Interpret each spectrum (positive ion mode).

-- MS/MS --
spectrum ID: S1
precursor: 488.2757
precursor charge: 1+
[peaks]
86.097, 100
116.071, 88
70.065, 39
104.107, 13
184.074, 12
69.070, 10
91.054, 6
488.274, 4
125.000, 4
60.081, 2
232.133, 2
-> Ion formula probably C26H38N3O6+. tR 168 s.
Peak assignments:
  69.070 C5H9+
  70.065 C4H8N+
  86.097 C5H12N+
  91.054 C7H7+
  104.107 C5H14NO+
  116.071 C5H10NO2+
  184.074 C9H12O4+•
  488.274 C26H38N3O6+ precursor

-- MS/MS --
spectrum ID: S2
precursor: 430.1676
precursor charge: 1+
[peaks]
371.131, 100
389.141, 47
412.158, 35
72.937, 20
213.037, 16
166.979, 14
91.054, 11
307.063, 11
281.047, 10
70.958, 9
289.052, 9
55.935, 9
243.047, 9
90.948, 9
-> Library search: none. Formula: undetermined. Mass differences fit H2O to 412.158. Fragments with one fitting formula: 91.054 C7H7+. tR 167 s.

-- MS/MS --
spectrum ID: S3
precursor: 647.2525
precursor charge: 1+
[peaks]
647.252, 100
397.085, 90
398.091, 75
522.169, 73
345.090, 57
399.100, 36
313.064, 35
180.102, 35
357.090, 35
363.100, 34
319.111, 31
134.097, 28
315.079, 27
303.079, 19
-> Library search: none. Formula: undetermined. Fragments with one fitting formula: 134.097 C9H12N+. tR 165 s.

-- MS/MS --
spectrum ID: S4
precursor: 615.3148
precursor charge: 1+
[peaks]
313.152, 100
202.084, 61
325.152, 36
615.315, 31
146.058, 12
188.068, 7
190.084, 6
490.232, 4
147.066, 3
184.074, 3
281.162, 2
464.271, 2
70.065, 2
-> Likely Urobilinogen, CCC1=C(C)C(Cc2[nH]c(Cc3[nH]c(CC4NC(=O)C(C)=C4CC)c(C)c3CCC(=O)O)c(CCC(=O)O)c2C)NC1=O (C33H44N4O6, [M+Na]+). tR 164 s.
Peak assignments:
  146.058 C7H9NNaO+
  188.068 C9H11NNaO2+
  190.084 C9H13NNaO2+
  202.084 C10H13NNaO2+
  313.152 C16H22N2NaO3+
  325.152 C17H22N2NaO3+
  490.232 C26H33N3NaO5+
  615.315 C33H44N4NaO6+ precursor
Ranked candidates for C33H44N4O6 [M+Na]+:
  Urobilinogen, CCC1=C(C)C(Cc2[nH]c(Cc3[nH]c(CC4NC(=O)C(C)=C4CC)c(C)c3CCC(=O)O)c(CCC(=O)O)c2C)NC1=O (74%)
  CCC1=C(C)C(Cc2[nH]c(Cc3[nH]c(CC4NC(=O)C(CC)=C4C)c(C)c3CCC(=O)O)c(CCC(=O)O)c2C)NC1=O (8%)
  other (18%)

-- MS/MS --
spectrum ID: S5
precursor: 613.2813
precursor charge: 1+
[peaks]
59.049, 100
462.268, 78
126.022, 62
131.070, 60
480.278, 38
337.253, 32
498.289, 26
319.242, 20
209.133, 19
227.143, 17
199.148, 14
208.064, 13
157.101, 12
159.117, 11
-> [M+NH4]+ of C26H45NO10S2; a weak lead is 3-Sulfocholyltaurine, CC(CCC(=O)NCCS(=O)(=O)O)C1CCC2C3C(O)CC4CC(OS(=O)(=O)O)CCC4(C)C3CC(O)C12C or something close to it. tR 168 s.
Peak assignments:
  59.049 C3H7O+
  126.022 C2H8NO3S+
  131.070 C6H11O3+
  157.101 C12H13+
  159.117 C12H15+
  199.148 C15H19+
  208.064 C7H14NO4S+
  227.143 C16H19O+
Ranked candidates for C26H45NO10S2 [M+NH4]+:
  3-Sulfocholyltaurine, CC(CCC(=O)NCCS(=O)(=O)O)C1CCC2C3C(O)CC4CC(OS(=O)(=O)O)CCC4(C)C3CC(O)C12C (13%)
  CC(CCC(=O)NCCS(=O)(=O)O)C1CCC2C3C(OS(=O)(=O)O)CC4CC(O)CCC4(C)C3CC(O)C12C (13%)
  other (74%)

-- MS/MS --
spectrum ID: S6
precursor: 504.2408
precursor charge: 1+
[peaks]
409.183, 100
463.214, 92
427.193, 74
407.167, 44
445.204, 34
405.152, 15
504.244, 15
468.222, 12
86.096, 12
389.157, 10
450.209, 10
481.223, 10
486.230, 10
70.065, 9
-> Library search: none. Formula candidates: C27H38NO6S+ (93% of fragment height); C21H39NNaO11+ (93% of fragment height). Under C27H38NO6S+: fragment formulas: 486.230 C27H36NO5S+, 468.222 C27H34NO4S+, 463.214 C25H35O6S+, 450.209 C27H32NO3S+, 445.204 C25H33O5S+, 427.193 C25H31O4S+, 409.183 C25H29O3S+, 407.167 C25H27O3S+, 405.152 C25H25O3S+, 389.157 C25H25O2S+, 86.096 C5H12N+, 70.065 C4H8N+. tR 164 s.

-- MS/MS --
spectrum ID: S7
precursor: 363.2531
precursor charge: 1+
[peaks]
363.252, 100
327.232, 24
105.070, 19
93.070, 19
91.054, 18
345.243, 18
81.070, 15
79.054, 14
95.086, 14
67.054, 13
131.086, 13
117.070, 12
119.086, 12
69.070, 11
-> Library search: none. Formula: undetermined. Mass differences fit H2O to 345.243, 2 H2O to 327.232. Fragments with one fitting formula: 131.086 C10H11+, 119.086 C9H11+, 117.070 C9H9+, 105.070 C8H9+, 95.086 C7H11+, 93.070 C7H9+, 91.054 C7H7+, 81.070 C6H9+, 79.054 C6H7+, 69.070 C5H9+, 67.054 C5H7+. tR 165 s.

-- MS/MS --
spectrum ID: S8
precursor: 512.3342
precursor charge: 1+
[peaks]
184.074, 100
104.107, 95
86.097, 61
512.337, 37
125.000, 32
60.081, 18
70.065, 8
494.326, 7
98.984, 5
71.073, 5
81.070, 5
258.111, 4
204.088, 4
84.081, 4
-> Tentatively the lipid LPC 16:0;O (C24H50NO8P, [M+H]+). tR 165 s.
Peak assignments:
  60.081 C3H10N+
  70.065 C4H8N+
  81.070 C6H9+
  86.097 C5H12N+
  98.984 H4O4P+
  104.107 C5H14NO+
  125.000 C2H6O4P+
  184.074 C5H15NO4P+
  258.111 C8H21NO6P+
  494.326 C24H49NO7P+ loss of H2O
  512.337 C24H51NO8P+ precursor

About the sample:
Sample origin: Mus musculus
Acquired on: Q Exactive
Setting: 5 cm from anus
Method: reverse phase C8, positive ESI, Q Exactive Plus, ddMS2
Material: large intestine tissue
Health: healthy
Time: 12 days post infection
Treatment: uninfected control
Study: Mice GIMap Large-Intestine Positive
